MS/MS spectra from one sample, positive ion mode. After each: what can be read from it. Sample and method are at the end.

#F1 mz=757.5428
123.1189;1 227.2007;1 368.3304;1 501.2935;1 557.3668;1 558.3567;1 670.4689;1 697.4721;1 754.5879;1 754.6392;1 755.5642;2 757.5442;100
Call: Best ion formula, uncertain: C40H78NaO11+. Another ion of the same compound would help confirm this. RT 527 s.

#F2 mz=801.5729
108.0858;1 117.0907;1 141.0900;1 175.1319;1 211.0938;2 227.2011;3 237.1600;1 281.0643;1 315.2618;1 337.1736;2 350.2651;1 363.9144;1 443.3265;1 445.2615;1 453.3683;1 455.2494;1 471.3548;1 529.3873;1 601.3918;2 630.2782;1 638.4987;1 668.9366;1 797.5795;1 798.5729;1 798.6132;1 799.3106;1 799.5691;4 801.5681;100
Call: Best ion formula, uncertain: C42H82NaO12+. This scan alone may not settle the call. RT 524 s.

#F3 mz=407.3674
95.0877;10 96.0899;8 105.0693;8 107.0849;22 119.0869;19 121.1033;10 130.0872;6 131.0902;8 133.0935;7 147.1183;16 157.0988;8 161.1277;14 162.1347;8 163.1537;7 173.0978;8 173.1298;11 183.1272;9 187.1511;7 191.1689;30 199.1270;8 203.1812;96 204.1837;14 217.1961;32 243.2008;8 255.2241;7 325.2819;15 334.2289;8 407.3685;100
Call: Best ion formula, uncertain: C30H47+. RT 527 s.

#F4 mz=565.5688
81.0707;12(C6H9+) 127.1489;9(C9H19+) 130.0988;9 131.0793;13 188.1034;12 207.1888;9 217.1924;9 238.1165;9 254.2088;16 281.2941;34(C18H37N2+) 282.2785;94(C18H36NO+) 283.1695;11 283.2846;14 295.2186;9 299.3050;29(C18H39N2O+) 309.3313;36 310.3107;87(C20H40NO+) 311.3179;11 327.3397;26 341.2804;9 520.4864;12 521.4811;11 562.4142;20 562.5771;34 563.3755;24 563.4820;9 563.5698;41 565.5681;100(C36H73N2O2+ precursor)
Call: [M+H]+ of C36H72N2O2; a weak lead is N-[2-(hexadecanoylamino)ethyl]octadecanamide, CCCCCCCCCCCCCCCCCC(=O)NCCNC(=O)CCCCCCCCCCCCCCC or something close to it. This scan alone may not settle the call. Estimated probability 0.66. RT 528 s.
Candidates for C36H72N2O2 [M+H]+, with the chance of each: 66% N-[2-(hexadecanoylamino)ethyl]octadecanamide, CCCCCCCCCCCCCCCCCC(=O)NCCNC(=O)CCCCCCCCCCCCCCC; 34% not listed

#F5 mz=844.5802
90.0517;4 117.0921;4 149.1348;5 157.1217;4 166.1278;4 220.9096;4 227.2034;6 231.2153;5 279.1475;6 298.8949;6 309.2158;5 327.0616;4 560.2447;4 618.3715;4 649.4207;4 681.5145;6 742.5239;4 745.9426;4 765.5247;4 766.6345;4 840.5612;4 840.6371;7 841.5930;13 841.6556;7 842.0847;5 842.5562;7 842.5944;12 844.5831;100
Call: Best ion formula, uncertain: C47H84NNaO8P+. Another ion of the same compound would help confirm this. RT 520 s.

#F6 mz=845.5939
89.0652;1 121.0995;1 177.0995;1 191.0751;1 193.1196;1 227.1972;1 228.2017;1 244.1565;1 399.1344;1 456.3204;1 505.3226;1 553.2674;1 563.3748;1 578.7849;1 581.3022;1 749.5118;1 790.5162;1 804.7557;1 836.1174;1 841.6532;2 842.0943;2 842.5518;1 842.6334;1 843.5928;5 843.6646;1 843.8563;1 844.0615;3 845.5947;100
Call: Best ion formula, uncertain: C44H86NaO13+. This scan alone may not settle the call. RT 523 s.

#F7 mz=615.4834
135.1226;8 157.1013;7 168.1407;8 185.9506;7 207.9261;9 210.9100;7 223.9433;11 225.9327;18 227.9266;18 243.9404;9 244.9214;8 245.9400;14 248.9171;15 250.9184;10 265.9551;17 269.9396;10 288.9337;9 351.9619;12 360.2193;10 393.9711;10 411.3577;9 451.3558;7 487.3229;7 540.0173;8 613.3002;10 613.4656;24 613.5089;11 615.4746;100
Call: Low-mass fragments fit 157.1013 C12H13+. RT 523 s.

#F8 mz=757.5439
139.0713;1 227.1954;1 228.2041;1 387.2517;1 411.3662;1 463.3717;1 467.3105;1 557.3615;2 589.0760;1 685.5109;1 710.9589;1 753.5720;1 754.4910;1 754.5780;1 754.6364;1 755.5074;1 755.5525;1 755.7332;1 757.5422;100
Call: Best ion formula, uncertain: C40H78NaO11+. Another ion of the same compound would help confirm this. RT 528 s.

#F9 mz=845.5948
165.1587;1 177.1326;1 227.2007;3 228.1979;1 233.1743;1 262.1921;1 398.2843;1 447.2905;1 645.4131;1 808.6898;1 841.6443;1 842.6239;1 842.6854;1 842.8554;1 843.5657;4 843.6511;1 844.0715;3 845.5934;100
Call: Best ion formula, uncertain: C44H86NaO13+. This scan alone may not settle the call. RT 522 s.

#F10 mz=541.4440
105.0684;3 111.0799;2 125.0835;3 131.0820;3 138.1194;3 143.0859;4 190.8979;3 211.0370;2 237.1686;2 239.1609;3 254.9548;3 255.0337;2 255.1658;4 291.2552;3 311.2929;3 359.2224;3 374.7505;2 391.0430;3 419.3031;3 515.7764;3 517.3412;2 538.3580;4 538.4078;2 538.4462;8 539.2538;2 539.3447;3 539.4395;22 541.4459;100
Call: Low-mass fragments fit 143.0859 C11H11+, 131.0820 C5H11N2O2+. RT 529 s.

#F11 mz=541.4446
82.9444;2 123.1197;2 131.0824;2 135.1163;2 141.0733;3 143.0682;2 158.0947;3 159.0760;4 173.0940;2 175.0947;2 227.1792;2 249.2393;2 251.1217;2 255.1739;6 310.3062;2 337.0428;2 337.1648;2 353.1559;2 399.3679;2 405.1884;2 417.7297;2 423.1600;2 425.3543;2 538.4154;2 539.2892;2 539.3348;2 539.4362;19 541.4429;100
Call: Low-mass fragments fit 159.0760 C6H11N2O3+, 135.1163 C10H15+. RT 530 s.

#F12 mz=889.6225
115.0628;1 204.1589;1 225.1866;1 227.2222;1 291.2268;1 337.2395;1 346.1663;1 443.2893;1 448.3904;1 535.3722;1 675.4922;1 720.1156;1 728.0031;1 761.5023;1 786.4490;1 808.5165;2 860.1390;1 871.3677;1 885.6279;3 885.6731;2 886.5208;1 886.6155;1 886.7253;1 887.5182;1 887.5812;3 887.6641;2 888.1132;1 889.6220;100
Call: Best ion formula, uncertain: C46H90NaO14+. This scan alone may not settle the call. RT 520 s.

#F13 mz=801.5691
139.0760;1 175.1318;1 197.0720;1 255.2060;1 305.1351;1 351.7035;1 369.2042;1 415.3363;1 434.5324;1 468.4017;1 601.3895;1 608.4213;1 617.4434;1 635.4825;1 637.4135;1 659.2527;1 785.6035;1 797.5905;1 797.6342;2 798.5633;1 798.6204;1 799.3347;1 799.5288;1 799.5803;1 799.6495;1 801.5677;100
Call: Best ion formula, uncertain: C42H82NaO12+. This scan alone may not settle the call. RT 525 s.

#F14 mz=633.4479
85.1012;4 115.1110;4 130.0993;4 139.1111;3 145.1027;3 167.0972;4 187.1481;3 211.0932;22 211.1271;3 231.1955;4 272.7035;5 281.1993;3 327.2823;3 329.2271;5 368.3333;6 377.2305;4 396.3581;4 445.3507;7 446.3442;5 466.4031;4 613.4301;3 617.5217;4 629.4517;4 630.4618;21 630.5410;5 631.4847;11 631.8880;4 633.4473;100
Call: Best ion formula, uncertain: C39H62NaO5+. Another ion of the same compound would help confirm this. RT 514 s.

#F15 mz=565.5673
108.0851;4 217.1048;4 237.1978;5 254.2293;5 260.2340;4 281.2962;28(C18H37N2+) 282.2788;88(C18H36NO+) 282.3333;4 283.2803;12 299.3076;24 309.3287;12 310.3116;83(C20H40NO+) 311.3170;30 325.0165;5 327.3430;16 355.2827;4 407.3952;5 502.4085;4 520.4754;5 562.4178;7 562.4879;4 562.5685;17 563.3218;6 563.3715;10 563.4721;6 563.5289;5 563.5662;19 565.5660;100(C36H73N2O2+ precursor)
Call: Likely formula C36H72N2O2 ([M+H]+, ion C36H73N2O2+). Estimated probability 0.76. RT 531 s.
Candidates for C36H72N2O2 [M+H]+, with the chance of each: 33% N-[2-(hexadecanoylamino)ethyl]octadecanamide, CCCCCCCCCCCCCCCCCC(=O)NCCNC(=O)CCCCCCCCCCCCCCC; 13% N-[4-(hexadecanoylamino)butyl]hexadecanamide, CCCCCCCCCCCCCCCC(=O)NCCCCNC(=O)CCCCCCCCCCCCCCC; 54% not listed

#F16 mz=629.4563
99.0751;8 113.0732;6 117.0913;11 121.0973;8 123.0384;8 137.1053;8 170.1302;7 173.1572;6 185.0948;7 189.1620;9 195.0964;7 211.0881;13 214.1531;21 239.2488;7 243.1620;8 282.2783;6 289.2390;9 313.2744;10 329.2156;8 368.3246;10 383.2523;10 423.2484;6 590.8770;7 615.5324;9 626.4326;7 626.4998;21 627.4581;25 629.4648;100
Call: Low-mass fragments fit 121.0973 C4H13N2O2+, 117.0913 C6H13O2+. RT 514 s.

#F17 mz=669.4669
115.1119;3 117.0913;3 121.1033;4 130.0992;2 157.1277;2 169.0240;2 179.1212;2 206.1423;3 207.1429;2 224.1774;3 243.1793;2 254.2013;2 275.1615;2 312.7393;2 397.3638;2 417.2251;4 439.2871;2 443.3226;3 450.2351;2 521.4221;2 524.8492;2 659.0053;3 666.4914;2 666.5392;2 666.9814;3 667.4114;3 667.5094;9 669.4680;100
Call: Low-mass fragments fit 169.0240 C6H5N2O4+, 117.0913 C6H13O2+, 115.1119 C7H15O+. RT 527 s.

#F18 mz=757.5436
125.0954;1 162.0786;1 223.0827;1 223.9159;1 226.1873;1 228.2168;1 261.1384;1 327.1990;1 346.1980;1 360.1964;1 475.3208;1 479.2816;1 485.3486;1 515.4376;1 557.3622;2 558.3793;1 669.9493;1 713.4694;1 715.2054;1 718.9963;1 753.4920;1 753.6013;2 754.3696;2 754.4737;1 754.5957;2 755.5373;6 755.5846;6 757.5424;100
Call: Best ion formula, uncertain: C40H78NaO11+. Another ion of the same compound would help confirm this. RT 526 s.

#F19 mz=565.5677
99.0413;5 99.0788;5 111.0833;5 124.0926;5 146.9840;4 175.1592;6 237.1997;4 254.2315;4 267.1979;6 281.2987;30 282.2804;100(C18H36NO+) 283.2827;12 299.3067;10(C18H39N2O+) 309.3281;12 310.3119;77(C20H40NO+) 311.3123;25 318.6900;5 327.3481;7 339.1159;4 520.4808;9 521.4926;8 562.5324;8 562.5689;14 563.2736;4 563.3676;6 563.4242;7 563.5425;7 565.5701;62(C36H73N2O2+ precursor)
Call: Best ion formula, uncertain: C36H73N2O2+. Estimated probability 0.58. RT 529 s.
Candidates for C36H72N2O2 [M+H]+, with the chance of each: 21% N-[2-(hexadecanoylamino)ethyl]octadecanamide, CCCCCCCCCCCCCCCCCC(=O)NCCNC(=O)CCCCCCCCCCCCCCC; 4% N-[4-(hexadecanoylamino)butyl]hexadecanamide, CCCCCCCCCCCCCCCC(=O)NCCCCNC(=O)CCCCCCCCCCCCCCC; 75% not listed
